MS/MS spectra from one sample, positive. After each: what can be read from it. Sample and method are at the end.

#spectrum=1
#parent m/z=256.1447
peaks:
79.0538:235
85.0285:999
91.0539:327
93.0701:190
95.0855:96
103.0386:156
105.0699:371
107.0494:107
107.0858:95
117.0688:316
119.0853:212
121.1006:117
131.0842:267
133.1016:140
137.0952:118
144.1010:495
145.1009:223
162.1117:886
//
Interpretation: Fragments with one fitting formula: 133.1016 C10H13+, 107.0858 C8H11+, 93.0701 C7H9+. Elutes at 4.9 min.

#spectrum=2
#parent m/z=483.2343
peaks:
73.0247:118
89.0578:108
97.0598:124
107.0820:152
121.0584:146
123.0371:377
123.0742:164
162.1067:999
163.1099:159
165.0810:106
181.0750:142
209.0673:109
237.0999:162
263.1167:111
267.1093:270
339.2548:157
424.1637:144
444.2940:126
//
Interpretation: Mass differences fit C3H9N to 424.1637. Elutes at 5.6 min.

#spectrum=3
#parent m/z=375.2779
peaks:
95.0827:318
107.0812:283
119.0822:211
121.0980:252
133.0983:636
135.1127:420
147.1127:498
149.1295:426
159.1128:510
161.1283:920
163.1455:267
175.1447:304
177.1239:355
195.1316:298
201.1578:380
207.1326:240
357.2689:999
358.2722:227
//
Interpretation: Mass differences fit H2O to 357.2689. Elutes at 5.6 min.

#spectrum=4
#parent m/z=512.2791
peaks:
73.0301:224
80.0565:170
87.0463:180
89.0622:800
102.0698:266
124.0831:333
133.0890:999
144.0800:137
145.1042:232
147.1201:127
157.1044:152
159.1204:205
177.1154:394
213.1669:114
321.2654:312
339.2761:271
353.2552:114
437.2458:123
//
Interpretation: Mass differences fit C2H5NO2 to 437.2458. Fragments with one fitting formula: 73.0301 C3H5O2+. Elutes at 5.4 min.

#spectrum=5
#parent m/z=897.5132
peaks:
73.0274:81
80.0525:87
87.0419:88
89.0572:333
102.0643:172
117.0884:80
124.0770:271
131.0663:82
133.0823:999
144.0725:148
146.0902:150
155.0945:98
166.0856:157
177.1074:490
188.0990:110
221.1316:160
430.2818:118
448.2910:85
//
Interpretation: Fragments with one fitting formula: 124.0770 C7H10NO+, 73.0274 C3H5O2+. Elutes at 5.5 min.

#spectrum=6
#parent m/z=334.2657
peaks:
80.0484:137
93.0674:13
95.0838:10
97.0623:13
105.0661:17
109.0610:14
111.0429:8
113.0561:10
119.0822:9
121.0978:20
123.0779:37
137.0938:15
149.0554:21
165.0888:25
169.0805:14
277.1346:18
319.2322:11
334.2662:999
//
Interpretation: Unknown. Elutes at 5.8 min.

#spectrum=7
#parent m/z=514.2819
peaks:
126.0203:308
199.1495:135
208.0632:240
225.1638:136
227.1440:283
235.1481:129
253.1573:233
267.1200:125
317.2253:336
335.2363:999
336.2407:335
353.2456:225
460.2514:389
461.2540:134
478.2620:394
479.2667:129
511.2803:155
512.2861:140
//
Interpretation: [M+H]+ of C26H43NO7S; best candidate, uncertain: 7-oxo-taurodeoxycholate, CC(CCC(=O)NCCS(=O)(=O)O)C1CCC2C3C(=O)CC4CC(O)CCC4(C)C3CC(O)C12C. Elutes at 4.9 min.
Ranked candidates for C26H43NO7S [M+H]+: 7-oxo-taurodeoxycholate, CC(CCC(=O)NCCS(=O)(=O)O)C1CCC2C3C(=O)CC4CC(O)CCC4(C)C3CC(O)C12C (0.67); not listed (0.33)
Peak assignments: 126.0203 C5H4NO3+; 199.1495 C15H19+; 208.0632 C7H14NO4S+; 225.1638 C17H21+; 227.1440 C16H19O+; 235.1481 C18H19+; 253.1573 C18H21O+; 317.2253 C24H29+; 335.2363 C24H31O+; 353.2456 C24H33O2+; 460.2514 C26H38NO4S+ (3 H2O lost); 478.2620 C26H40NO5S+ (2 H2O lost)

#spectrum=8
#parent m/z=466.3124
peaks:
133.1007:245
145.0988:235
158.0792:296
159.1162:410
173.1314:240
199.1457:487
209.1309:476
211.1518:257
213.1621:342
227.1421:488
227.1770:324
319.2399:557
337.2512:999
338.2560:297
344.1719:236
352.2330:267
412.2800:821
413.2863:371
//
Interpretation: Likely glycocholic acid, CC(CCC(=O)NCC(=O)O)C1CCC2C3C(O)CC4CC(O)CCC4(C)C3CC(O)C12C (C26H43NO6, [M+H]+). A better scan would help confirm this. Elutes at 4.9 min.
Ranked candidates for C26H43NO6 [M+H]+: glycocholic acid, CC(CCC(=O)NCC(=O)O)C1CCC2C3C(O)CC4CC(O)CCC4(C)C3CC(O)C12C (0.71); not listed (0.29)
Peak assignments: 133.1007 C10H13+; 159.1162 C12H15+; 173.1314 C13H17+; 227.1421 C16H19O+; 319.2399 C24H31+; 337.2512 C24H33O+

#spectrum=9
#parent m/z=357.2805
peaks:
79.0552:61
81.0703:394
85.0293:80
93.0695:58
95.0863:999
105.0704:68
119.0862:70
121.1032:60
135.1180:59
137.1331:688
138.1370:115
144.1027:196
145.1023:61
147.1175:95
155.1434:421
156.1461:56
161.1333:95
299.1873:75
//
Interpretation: Tentative composition C24H37O2+. Elutes at 5.2 min.
Peak assignments: 79.0552 C6H7+; 81.0703 C6H9+; 85.0293 C4H5O2+; 93.0695 C7H9+; 95.0863 C7H11+; 105.0704 C8H9+; 119.0862 C9H11+; 135.1180 C10H15+; 137.1331 C10H17+; 145.1023 C11H13+; 147.1175 C11H15+; 155.1434 C10H19O+; 161.1333 C12H17+

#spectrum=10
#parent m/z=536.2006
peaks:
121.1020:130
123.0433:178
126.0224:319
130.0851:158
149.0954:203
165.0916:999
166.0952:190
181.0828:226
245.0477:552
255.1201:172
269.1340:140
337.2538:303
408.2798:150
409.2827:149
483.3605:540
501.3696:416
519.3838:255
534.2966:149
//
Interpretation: Fragments with one fitting formula: 121.1020 C9H13+. Elutes at 4.8 min.

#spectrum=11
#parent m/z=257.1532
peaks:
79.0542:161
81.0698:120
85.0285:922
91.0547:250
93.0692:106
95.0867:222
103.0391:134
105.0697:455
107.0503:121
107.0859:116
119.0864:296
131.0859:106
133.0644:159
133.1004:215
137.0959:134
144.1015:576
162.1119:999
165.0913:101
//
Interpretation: Fragments with one fitting formula: 131.0859 C10H11+, 119.0864 C9H11+, 107.0859 C8H11+, 95.0867 C7H11+, 91.0547 C7H7+, 85.0285 C4H5O2+. Elutes at 5.2 min.

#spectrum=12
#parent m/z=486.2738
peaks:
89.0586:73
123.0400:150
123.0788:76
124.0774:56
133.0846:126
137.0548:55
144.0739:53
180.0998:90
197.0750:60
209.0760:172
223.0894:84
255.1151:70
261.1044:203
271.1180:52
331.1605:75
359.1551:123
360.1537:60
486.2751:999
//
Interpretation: Fragments with one fitting formula: 124.0774 C7H10NO+, 89.0586 C4H9O2+. Elutes at 5.0 min.

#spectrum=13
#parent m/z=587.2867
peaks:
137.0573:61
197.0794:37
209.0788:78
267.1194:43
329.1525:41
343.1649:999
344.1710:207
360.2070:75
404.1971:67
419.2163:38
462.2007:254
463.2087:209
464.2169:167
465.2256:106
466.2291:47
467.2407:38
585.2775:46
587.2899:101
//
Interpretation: Tentative composition C33H39N4O6+. This ion alone may not settle the call. Elutes at 4.9 min.
Peak assignments: 137.0573 C3H9N2O4+; 209.0788 C6H13N2O6+; 267.1194 C21H15+; 360.2070 C23H26N3O+; 404.1971 C24H26N3O3+; 462.2007 C26H28N3O5+; 463.2087 C28H31O6+; 464.2169 C26H30N3O5+; 587.2899 C33H39N4O6+ precursor

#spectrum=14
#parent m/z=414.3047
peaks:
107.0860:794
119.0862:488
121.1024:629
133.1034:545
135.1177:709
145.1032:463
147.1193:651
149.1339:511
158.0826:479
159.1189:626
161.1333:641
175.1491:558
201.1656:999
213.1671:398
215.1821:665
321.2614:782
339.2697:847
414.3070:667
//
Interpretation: Fragments with one fitting formula: 161.1333 C12H17+, 149.1339 C11H17+, 135.1177 C10H15+, 121.1024 C9H13+, 119.0862 C9H11+, 107.0860 C8H11+. Elutes at 5.2 min.

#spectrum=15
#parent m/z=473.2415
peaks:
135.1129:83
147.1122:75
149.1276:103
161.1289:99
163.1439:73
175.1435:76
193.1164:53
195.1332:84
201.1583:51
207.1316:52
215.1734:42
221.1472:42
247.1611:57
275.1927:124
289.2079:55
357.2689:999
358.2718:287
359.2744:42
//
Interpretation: Fragments with one fitting formula: 149.1276 C6H17N2O2+, 147.1122 C6H15N2O2+. Elutes at 5.6 min.

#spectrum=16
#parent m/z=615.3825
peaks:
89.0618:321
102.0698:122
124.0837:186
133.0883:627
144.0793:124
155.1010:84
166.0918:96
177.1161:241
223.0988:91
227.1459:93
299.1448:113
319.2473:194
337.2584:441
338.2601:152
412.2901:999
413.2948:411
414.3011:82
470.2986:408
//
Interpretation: Not annotated. Elutes at 5.2 min.

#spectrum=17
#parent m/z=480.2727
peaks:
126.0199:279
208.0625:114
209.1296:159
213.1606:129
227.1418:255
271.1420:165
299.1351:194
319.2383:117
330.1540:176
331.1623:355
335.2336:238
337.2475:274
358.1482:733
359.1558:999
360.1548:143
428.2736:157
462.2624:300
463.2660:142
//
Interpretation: Mass differences fit H2O to 462.2624. Fragments with one fitting formula: 126.0199 C5H4NO3+. Elutes at 5.0 min.

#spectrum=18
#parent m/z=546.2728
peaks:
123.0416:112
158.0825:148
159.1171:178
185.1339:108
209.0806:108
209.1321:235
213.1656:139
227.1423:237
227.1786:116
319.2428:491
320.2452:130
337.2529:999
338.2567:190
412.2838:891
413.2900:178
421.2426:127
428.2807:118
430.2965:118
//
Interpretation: C26H44NO9S+; most likely C26H43NO9S as [M+H]+. No structure assigned. Likely class: Steroids and steroid derivatives. Elutes at 4.8 min.
Ranked candidates for C26H43NO9S [M+H]+: CC(CCC(=O)NCC(=O)O)C1CCC2C3C(O)CC4CC(OS(=O)(=O)O)CCC4(C)C3CC(O)C12C (0.15); CC(CCC(=O)NCC(=O)O)C1CCC2C3C(OS(=O)(=O)O)CC4CC(O)CCC4(C)C3CC(O)C12C (0.07); not listed (0.78)
Peak assignments: 158.0825 C7H12NO3+; 159.1171 C12H15+; 185.1339 C14H17+; 209.0806 C11H13O4+; 209.1321 C16H17+; 227.1423 C16H19O+; 227.1786 C17H23+; 319.2428 C24H31+; 337.2529 C24H33O+; 428.2807 C23H42NO4S+; 430.2965 C23H44NO4S+

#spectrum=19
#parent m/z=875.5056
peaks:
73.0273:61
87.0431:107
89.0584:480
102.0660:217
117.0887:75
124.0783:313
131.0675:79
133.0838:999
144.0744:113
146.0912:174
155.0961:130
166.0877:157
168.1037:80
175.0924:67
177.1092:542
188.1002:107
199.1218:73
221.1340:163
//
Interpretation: Fragments with one fitting formula: 146.0912 C5H12N3O2+, 89.0584 C4H9O2+, 87.0431 C4H7O2+, 73.0273 C3H5O2+. Elutes at 5.5 min.

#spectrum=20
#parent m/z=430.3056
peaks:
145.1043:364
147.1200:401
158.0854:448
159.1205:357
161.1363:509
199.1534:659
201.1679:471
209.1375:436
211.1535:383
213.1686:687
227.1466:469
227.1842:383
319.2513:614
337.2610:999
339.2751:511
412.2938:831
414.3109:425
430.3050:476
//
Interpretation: Tentative composition C25H40N3O3+. Much of the strong signal is not assigned to this ion. Elutes at 5.3 min.

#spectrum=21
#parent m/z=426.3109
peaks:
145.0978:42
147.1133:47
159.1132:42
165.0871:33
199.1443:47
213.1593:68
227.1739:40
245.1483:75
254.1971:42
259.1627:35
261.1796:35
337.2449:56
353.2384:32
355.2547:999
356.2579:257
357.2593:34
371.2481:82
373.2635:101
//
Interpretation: Candidate ion formulas, none certain: C26H40N3O2+ 0.19. Elutes at 5.8 min.

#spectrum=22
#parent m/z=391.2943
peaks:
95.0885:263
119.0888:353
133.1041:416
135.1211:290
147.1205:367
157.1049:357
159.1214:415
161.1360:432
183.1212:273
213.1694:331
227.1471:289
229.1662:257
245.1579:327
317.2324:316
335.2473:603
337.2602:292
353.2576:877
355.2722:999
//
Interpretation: Mass differences fit 2 H2O to 355.2722. Elutes at 5.4 min.

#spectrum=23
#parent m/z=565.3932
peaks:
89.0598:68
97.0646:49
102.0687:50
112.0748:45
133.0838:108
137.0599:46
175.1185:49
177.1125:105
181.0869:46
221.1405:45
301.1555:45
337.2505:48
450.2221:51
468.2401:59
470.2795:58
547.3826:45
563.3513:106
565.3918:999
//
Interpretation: Mass differences fit H2O to 547.3826. Fragments with one fitting formula: 89.0598 C4H9O2+. Elutes at 4.9 min.

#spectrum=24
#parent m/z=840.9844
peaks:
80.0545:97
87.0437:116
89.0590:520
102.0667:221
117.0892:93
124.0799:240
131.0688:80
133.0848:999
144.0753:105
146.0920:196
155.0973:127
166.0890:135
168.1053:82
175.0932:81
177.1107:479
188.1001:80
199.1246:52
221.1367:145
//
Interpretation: Fragments with one fitting formula: 89.0590 C4H9O2+, 87.0437 C4H7O2+. Elutes at 5.5 min.

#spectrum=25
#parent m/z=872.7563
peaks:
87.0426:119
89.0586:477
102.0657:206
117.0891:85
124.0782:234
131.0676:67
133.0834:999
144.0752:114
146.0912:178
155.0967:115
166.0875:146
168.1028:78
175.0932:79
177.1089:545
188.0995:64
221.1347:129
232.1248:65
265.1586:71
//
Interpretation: Fragments with one fitting formula: 89.0586 C4H9O2+. Elutes at 5.5 min.

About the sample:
Organism or sample type: Homo sapiens
Mass spectrometer: maXis
Preparation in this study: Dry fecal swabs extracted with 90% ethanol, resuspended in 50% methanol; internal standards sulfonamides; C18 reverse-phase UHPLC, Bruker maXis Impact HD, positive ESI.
Sample metadata: extract: 90% ethanol, resuspended in 50% methanol; material: feces (swab extract); method: C18 RP-UHPLC, positive ESI, Bruker maXis Impact HD
Study: feeding study
MassIVE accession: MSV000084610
